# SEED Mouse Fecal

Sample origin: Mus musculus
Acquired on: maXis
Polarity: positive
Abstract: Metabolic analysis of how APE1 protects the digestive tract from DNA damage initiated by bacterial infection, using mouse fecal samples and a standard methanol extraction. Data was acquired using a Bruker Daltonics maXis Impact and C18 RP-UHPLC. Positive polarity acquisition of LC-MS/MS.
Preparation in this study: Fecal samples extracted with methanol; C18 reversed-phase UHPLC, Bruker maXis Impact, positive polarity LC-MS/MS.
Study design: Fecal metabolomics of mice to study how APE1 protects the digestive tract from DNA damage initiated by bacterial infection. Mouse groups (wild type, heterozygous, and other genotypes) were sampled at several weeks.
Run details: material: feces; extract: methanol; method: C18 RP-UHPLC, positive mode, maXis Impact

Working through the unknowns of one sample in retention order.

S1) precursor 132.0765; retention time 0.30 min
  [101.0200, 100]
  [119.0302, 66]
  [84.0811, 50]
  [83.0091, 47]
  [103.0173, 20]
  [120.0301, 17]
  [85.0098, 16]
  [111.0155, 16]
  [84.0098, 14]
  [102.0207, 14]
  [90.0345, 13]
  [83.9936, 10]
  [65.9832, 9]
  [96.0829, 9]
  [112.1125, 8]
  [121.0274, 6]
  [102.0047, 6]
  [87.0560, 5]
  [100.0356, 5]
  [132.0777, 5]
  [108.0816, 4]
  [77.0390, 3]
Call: Probably not a sample metabolite as such: magnesium adduct ion, MgC6H13Na+.

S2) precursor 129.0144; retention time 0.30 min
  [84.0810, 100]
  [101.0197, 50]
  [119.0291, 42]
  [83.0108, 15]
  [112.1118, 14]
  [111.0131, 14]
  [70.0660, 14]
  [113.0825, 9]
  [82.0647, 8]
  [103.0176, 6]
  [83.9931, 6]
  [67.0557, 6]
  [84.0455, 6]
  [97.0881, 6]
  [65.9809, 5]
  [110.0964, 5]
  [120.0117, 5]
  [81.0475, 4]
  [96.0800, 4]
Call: Probably not a sample metabolite as such: magnesium adduct ion, MgC2H5N2O3+. This scan alone may not settle the call.

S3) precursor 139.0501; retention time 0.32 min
  [93.0449, 100] C5H5N2+ loss of CH2O2
  [121.0399, 52] C6H5N2O+ loss of H2O
  [95.0608, 45] C5H7N2+ loss of CO2
  [81.0451, 31] C4H5N2+ loss of C2H2O2
  [106.0297, 19]
  [139.0504, 17] C6H7N2O2+ precursor
  [123.0542, 16]
  [94.0644, 9]
  [78.0336, 8] C5H4N+ loss of CH3NO2
  [137.0633, 8]
  [94.0306, 8]
  [120.0365, 7]
  [66.0354, 6]
  [96.0657, 6]
  [112.0403, 6] C5H6NO2+ loss of HCN
  [77.0383, 4]
  [122.0414, 4]
  [97.0757, 4]
  [119.0324, 4]
Call: Likely Urocanic acid, O=C(O)C=Cc1cnc[nH]1 (C6H6N2O2, [M+H]+).
Candidates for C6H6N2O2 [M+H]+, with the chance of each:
  Urocanic acid, O=C(O)C=Cc1cnc[nH]1: 0.83
  none of these: 0.17
